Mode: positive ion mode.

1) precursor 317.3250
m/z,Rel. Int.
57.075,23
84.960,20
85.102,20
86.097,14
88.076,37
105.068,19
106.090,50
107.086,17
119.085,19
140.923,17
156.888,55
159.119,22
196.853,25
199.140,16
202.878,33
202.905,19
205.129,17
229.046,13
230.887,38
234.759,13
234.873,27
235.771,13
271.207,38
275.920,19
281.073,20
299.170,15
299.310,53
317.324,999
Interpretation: Fragments with one fitting formula: 107.086 C8H11+, 88.076 C4H10NO+, 86.097 C5H12N+. Commonly read as 86.097 (leucine or isoleucine immonium), though other structures fit. Elutes at 29.2 min.

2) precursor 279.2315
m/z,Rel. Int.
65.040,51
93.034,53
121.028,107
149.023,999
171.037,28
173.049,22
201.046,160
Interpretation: Best ion formula, uncertain: C18H31O2+. This spectrum alone may not be enough to confirm it. Much of the strong signal is not assigned to this ion. Elutes at 29.2 min.

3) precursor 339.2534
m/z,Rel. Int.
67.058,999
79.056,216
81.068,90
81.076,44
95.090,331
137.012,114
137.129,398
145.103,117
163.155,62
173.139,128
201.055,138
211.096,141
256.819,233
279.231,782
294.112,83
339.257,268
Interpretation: Best ion formula, uncertain: C20H35O4+. Much of the strong signal is not assigned to this ion. Elutes at 29.2 min.

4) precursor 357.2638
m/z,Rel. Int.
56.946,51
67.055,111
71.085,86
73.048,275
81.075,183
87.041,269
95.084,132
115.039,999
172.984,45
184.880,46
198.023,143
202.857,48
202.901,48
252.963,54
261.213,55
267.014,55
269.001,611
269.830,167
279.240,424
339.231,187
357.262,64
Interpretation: Fragments with one fitting formula: 115.039 C5H7O3+, 71.085 C5H11+, 67.055 C5H7+. Elutes at 29.2 min.

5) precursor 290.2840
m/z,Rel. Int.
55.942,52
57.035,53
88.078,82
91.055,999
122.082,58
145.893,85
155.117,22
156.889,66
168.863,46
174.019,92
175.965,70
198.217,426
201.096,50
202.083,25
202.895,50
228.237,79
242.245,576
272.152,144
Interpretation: Fragments with one fitting formula: 91.055 C7H7+. Commonly read as 91.055 (benzyl or tropylium), though other structures fit. Elutes at 29.3 min.

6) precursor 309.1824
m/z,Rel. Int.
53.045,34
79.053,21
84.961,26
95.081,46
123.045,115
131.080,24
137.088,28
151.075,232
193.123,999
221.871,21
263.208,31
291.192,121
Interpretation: Tentative formulas, best first: C14H30O5P+ (55% of fragment height); C21H25O2+ (55% of fragment height). Fragments with one fitting formula: 123.045 C7H7O2+. Elutes at 29.4 min.

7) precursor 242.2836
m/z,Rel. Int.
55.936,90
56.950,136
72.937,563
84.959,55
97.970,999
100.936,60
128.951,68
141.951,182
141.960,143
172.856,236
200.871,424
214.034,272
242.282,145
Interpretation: Best ion formula, uncertain: C16H36N+. Much of the strong signal is not assigned to this ion. Elutes at 29.5 min.

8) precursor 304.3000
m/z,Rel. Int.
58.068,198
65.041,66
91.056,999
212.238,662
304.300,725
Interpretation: The ion is C21H38N+. A better scan would help confirm this. Elutes at 29.5 min.

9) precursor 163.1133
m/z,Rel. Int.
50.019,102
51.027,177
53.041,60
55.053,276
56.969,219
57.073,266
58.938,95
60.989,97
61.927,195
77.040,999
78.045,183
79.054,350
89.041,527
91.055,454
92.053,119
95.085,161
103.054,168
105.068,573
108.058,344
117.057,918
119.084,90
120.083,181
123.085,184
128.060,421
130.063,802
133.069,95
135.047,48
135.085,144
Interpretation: Fragments with one fitting formula: 95.085 C7H11+, 91.055 C7H7+, 79.054 C6H7+, 77.040 C6H5+. Commonly read as 91.055 (benzyl or tropylium), though other structures fit. Elutes at 29.6 min.

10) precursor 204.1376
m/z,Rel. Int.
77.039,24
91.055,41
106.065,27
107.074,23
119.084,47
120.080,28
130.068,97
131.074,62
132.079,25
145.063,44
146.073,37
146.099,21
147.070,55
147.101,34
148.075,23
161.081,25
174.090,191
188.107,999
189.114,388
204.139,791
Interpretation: C13H18NO+; most likely C13H17NO as [M+H]+. No structure assigned. Elutes at 29.6 min.
Annotated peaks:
  91.055 = C7H7+
  188.107 = C12H14NO+
  189.114 = C12H15NO+•
  204.139 = C13H18NO+ (precursor)

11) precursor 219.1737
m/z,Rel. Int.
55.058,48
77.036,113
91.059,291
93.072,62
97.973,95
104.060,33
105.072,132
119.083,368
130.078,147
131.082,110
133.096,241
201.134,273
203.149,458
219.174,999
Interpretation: Best ion formula, uncertain: C15H23O+. Much of the strong signal is not assigned to this ion. Elutes at 29.6 min.

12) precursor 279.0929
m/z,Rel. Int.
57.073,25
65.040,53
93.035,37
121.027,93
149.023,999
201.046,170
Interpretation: The ion is C18H16OP+. Much of the strong signal is not assigned to this ion. Elutes at 29.6 min.

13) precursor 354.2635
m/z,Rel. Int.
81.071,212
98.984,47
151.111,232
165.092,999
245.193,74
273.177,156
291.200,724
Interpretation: Best ion formula, uncertain: C20H36NO4+. This spectrum alone may not be enough to confirm it. Elutes at 29.6 min.

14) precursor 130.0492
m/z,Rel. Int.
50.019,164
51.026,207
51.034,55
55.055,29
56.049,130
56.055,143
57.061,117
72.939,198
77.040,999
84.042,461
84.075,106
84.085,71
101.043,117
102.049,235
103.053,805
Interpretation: The ion is C5H8NO3+. Much of the strong signal is not assigned to this ion. Elutes at 29.6 min.

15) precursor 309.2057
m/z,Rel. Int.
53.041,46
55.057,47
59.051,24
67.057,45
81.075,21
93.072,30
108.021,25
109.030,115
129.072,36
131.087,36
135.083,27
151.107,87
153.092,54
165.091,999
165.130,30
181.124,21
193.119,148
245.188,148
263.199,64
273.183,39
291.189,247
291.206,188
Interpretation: Best ion formula, uncertain: C18H29O4+. This spectrum alone may not be enough to confirm it. Elutes at 29.6 min.
Annotated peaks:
  165.091 = C10H13O2+

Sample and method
Source given for the study: vinegar
Mass spectrometer: Agilent 5977B,  TripleTOF5600
Material: commercial vinegar
Project: Comprehensive Metabolomic Comparison of Five Cereal Vinegars Using Non-Targeted and Chemical Isotope Labeling LC-MS Analysis
Tags: GC-MS, LC-MS
